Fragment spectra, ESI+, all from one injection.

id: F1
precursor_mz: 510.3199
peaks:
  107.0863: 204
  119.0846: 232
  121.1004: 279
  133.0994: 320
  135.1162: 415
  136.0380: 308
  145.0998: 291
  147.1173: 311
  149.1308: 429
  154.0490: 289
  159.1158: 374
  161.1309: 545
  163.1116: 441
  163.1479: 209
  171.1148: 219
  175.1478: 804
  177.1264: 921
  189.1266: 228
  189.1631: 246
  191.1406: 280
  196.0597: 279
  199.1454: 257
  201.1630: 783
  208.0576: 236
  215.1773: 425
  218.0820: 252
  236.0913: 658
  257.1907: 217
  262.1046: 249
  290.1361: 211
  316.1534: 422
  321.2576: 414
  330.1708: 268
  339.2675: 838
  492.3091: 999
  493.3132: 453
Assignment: Neutral losses: H2O to 492.3091. Tentative composition C31H44NO5+. This scan alone may not settle the call. Retention time: 7.6 min.

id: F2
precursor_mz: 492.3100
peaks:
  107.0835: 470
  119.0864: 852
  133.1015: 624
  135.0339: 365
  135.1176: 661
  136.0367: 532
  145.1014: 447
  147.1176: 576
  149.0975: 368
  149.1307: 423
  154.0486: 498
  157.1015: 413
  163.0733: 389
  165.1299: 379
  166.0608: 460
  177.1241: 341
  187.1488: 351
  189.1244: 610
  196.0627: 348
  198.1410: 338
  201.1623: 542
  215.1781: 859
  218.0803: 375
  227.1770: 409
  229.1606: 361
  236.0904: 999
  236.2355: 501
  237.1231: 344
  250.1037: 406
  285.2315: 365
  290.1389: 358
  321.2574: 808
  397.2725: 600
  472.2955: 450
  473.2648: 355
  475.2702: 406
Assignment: Tentative composition C31H42NO4+. Another ion of the same compound would help confirm this. Retention time: 7.6 min.

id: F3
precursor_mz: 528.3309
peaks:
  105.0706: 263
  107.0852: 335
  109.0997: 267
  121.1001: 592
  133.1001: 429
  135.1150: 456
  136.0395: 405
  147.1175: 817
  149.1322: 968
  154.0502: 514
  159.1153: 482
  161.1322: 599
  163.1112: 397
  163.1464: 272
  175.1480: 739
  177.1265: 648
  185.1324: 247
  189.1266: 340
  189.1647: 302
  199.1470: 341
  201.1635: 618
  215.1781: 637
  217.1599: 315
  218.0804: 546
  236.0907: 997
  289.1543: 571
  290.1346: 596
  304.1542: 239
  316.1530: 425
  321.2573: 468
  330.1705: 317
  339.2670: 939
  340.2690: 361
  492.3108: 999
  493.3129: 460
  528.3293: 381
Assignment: Neutral losses: 2 H2O to 492.3108. Assigned ions: 492.3108 C31H42NO4+, 339.2670 C24H35O+, 236.0907 C12H14NO4+, 149.1322 C11H17+. [M+H]+ of C31H45NO6; a weak lead is CC(CCC(=O)Nc1ccc(O)c(C(=O)O)c1)C1CCC2C3C(O)CC4CC(O)CCC4(C)C3CCC12C or something close to it. Retention time: 7.6 min.
Candidates for C31H45NO6 [M+H]+, with the chance of each: CC(CCC(=O)Nc1ccc(O)c(C(=O)O)c1)C1CCC2C3C(O)CC4CC(O)CCC4(C)C3CCC12C (27%); not listed (73%)

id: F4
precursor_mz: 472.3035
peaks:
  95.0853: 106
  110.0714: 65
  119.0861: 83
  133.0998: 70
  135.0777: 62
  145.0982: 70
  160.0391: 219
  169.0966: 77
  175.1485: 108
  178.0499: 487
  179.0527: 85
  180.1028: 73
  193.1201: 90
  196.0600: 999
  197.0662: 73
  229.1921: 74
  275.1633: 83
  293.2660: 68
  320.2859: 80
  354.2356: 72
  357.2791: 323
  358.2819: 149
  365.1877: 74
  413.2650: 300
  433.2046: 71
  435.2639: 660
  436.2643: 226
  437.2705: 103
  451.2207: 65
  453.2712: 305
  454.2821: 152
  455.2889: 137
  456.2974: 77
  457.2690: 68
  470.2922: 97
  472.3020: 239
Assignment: Main product ions: 413.2650 C26H37O4+, 357.2791 C24H37O2+, 196.0600 C9H10NO4+, 178.0499 C9H8NO3+, 160.0391 C9H6NO2+, 95.0853 C7H11+. Tentative composition C28H42NO5+. Retention time: 7.9 min.

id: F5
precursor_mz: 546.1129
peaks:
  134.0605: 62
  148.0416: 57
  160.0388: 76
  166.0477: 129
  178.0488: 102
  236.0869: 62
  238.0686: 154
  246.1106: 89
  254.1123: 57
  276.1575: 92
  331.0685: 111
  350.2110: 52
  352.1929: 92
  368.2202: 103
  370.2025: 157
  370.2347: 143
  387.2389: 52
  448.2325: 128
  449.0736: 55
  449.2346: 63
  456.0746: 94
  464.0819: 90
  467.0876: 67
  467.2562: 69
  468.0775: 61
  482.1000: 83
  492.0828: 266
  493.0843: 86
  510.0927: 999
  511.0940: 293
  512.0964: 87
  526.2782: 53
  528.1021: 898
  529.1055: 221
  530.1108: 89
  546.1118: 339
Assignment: Neutral losses: H2O to 528.1021, 2 H2O to 510.0927, 3 H2O to 492.0828. Fragments: 528.1021 C27H18N3O9+, 510.0927 C27H16N3O8+. Ion C27H20N3O10+, likely [M+H]+ of C27H19N3O10; structure open. Retention time: 7.9 min.
Candidates for C27H19N3O10 [M+H]+, with the chance of each: O=C(O)c1cc(N=C2C=C(Nc3ccc(O)c(C(=O)O)c3)C(=Nc3ccc(O)c(C(=O)O)c3)C=C2O)ccc1O (13%); not listed (87%)

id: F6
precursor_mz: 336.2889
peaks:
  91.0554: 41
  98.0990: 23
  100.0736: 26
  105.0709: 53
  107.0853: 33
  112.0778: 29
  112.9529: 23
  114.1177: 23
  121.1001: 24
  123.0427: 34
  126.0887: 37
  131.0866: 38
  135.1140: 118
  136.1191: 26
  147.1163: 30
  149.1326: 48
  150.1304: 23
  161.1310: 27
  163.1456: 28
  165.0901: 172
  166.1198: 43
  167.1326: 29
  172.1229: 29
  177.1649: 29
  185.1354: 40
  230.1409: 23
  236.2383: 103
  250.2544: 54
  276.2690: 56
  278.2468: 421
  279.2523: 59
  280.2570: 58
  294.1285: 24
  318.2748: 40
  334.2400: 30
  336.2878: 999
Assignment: Neutral losses: C2H4O2 to 276.2690. Tentative composition C21H38NO2+. This scan alone may not settle the call. Retention time: 7.9 min.

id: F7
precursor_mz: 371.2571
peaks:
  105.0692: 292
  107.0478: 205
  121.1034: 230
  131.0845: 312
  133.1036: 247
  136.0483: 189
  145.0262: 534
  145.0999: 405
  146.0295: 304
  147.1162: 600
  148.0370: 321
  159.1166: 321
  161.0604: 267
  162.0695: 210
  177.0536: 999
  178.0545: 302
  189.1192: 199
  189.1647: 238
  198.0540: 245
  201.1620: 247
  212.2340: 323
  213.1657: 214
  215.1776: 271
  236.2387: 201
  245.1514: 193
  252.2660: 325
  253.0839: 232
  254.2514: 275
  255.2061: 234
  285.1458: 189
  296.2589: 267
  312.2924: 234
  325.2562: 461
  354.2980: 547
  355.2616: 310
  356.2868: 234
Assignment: Fragment formulas: 177.0536 C10H9O3+, 147.1162 C11H15+. Tentative composition C24H35O3+. Some main peaks are unassigned, so the spectrum may be mixed. Retention time: 7.9 min.

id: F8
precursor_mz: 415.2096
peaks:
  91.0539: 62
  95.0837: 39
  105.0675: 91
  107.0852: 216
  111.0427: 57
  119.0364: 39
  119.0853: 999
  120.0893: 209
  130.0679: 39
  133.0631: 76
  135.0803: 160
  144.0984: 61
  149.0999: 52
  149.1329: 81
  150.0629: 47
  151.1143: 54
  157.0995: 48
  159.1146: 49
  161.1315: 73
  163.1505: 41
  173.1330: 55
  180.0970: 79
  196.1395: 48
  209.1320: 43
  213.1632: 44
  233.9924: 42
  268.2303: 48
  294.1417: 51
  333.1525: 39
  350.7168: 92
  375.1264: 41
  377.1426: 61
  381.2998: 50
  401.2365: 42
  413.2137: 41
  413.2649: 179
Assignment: Main product ions: 135.0803 C9H11O+, 119.0853 C9H11+, 107.0852 C8H11+. Ion C24H31O6+, likely [M+H]+ of C24H30O6; structure open. Retention time: 8.0 min.
Candidates, with the chance of each: Dimethyldibenzylidene sorbitol, Cc1ccc(C2OC3COC(c4ccc(C)c(C)c4)OC3C(C(O)CO)O2)cc1C as [M+H]+ (20%); Gelomulide O, CC(=O)OC1CC(OC(C)=O)C2(C)C(CCC34OC3C3=C(C)C(=O)OC3CC42)C1(C)C as [M+H-H2O]+ (9%); not listed (71%)

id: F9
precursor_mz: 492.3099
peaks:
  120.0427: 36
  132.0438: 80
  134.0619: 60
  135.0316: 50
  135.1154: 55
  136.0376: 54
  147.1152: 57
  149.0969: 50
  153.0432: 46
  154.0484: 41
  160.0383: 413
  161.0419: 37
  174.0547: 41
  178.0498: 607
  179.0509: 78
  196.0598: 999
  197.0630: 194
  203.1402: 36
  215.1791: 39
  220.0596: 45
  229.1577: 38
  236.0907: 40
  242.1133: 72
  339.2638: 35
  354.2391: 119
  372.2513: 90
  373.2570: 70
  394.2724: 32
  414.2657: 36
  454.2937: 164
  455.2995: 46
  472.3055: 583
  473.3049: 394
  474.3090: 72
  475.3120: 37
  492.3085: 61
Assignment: Tentative composition C31H42NO4+. May be an in-source fragment. Retention time: 8.1 min.

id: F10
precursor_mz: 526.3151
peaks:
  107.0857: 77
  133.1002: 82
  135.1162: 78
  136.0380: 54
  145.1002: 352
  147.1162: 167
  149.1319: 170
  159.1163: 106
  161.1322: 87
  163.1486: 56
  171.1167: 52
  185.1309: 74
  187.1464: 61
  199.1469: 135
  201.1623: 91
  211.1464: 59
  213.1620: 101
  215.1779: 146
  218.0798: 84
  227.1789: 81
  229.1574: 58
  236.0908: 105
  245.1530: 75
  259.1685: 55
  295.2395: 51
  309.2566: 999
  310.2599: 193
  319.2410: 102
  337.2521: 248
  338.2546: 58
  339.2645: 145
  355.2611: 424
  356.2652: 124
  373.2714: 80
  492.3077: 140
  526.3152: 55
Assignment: Small ions: 161.1322 C12H17+, 159.1163 C12H15+, 149.1319 C11H17+, 147.1162 C11H15+, 145.1002 C11H13+, 135.1162 C10H15+, 133.1002 C10H13+, 107.0857 C8H11+. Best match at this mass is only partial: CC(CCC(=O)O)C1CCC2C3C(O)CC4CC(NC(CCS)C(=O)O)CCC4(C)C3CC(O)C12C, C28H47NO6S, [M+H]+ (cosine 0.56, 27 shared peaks). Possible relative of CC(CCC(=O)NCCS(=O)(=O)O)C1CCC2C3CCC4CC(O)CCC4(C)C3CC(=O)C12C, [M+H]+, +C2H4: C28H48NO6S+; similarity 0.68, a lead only. Retention time: 8.3 min.

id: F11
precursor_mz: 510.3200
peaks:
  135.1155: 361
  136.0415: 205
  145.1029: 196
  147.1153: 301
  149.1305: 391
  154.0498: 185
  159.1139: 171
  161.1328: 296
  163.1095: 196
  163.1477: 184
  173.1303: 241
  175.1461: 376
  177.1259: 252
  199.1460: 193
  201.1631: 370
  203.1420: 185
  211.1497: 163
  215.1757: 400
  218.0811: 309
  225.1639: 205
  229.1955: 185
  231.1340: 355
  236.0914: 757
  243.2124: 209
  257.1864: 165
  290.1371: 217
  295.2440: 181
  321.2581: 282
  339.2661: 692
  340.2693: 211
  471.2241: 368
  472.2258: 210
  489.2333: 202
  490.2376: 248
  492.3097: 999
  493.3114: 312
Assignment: Neutral losses: H2O to 492.3097. Peaks explained: 492.3097 C31H42NO4+, 236.0914 C12H14NO4+. Tentative composition C31H44NO5+. Retention time: 8.3 min.
Candidates for C31H45NO6 [M+H-H2O]+, with the chance of each: CC(CCC(=O)Nc1ccc(O)c(C(=O)O)c1)C1CCC2C3CCC4CC(O)CCC4(C)C3CC(O)C12C (in silico) (20%); not listed (80%)

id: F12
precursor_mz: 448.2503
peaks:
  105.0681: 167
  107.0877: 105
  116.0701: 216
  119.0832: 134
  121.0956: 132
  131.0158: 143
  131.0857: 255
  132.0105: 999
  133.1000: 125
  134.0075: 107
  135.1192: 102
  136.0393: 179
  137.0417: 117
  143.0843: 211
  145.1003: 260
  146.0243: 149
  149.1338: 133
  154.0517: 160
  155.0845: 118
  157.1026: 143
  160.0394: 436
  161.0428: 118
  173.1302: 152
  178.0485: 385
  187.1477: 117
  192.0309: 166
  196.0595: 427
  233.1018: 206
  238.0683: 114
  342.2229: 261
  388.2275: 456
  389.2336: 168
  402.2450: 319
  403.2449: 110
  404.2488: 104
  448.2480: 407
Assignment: Neutral losses: CH2O2 to 402.2450, C2H4O2 to 388.2275. Small ions: 155.0845 C12H11+, 145.1003 C11H13+, 143.0843 C11H11+, 133.1000 C10H13+, 131.0857 C10H11+, 121.0956 C4H13N2O2+, 116.0701 C5H10NO2+. Retention time: 8.3 min.

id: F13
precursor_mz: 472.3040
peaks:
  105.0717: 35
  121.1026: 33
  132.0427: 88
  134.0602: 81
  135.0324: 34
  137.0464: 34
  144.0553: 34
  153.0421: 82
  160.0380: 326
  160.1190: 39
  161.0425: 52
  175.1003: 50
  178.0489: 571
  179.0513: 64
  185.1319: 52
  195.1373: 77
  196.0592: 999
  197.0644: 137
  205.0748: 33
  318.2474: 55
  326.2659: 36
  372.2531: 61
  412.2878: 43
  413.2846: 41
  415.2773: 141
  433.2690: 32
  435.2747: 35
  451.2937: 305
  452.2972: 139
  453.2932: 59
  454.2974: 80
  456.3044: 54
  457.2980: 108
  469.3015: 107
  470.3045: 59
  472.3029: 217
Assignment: Tentative composition C28H42NO5+. This scan alone may not settle the call. Retention time: 8.3 min.

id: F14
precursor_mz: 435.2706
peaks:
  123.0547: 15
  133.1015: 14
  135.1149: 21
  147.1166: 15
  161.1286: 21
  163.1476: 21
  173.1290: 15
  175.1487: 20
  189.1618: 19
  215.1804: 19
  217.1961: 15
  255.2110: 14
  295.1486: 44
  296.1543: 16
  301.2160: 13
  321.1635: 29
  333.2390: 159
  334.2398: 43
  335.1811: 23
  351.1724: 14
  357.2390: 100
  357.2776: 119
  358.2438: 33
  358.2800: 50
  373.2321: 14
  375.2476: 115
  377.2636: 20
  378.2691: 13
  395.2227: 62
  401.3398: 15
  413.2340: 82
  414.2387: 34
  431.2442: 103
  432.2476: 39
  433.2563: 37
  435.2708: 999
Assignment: Neutral losses: C2H4O2 to 375.2476. Small ions: 163.1476 C12H19+, 147.1166 C11H15+, 133.1015 C10H13+. Retention time: 8.3 min.

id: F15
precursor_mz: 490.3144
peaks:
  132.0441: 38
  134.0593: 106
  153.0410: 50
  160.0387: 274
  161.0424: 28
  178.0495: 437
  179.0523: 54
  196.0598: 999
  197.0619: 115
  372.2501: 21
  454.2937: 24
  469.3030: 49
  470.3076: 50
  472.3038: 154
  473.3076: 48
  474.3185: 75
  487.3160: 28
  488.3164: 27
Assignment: Neutral losses: H2O to 472.3038. Tentative composition C28H44NO6+. Another ion of the same compound would help confirm this. Retention time: 8.4 min.

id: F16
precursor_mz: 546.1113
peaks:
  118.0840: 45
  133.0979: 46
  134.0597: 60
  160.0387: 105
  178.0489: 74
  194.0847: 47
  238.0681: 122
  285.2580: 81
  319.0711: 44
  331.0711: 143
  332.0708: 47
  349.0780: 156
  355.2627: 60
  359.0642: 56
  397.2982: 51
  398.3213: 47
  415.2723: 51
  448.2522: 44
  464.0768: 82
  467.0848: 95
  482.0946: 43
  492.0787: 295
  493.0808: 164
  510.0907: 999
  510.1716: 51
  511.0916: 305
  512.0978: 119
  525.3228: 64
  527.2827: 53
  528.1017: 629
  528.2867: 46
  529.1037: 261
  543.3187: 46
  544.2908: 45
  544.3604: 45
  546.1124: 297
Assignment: Neutral losses: H2O to 528.1017, 2 H2O to 510.0907, 3 H2O to 492.0787. Fragment formulas: 528.1017 C27H18N3O9+, 510.0907 C27H16N3O8+, 492.0787 C27H14N3O7+. Ion C27H20N3O10+, likely [M+H]+ of C27H19N3O10; structure open. Retention time: 8.5 min.

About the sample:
Organisms in the study include: Homo sapiens, Rattus norvegicus
Mass spectrometer: maXis
Preparation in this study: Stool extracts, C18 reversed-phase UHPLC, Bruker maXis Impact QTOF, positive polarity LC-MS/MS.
Material: stool
Method: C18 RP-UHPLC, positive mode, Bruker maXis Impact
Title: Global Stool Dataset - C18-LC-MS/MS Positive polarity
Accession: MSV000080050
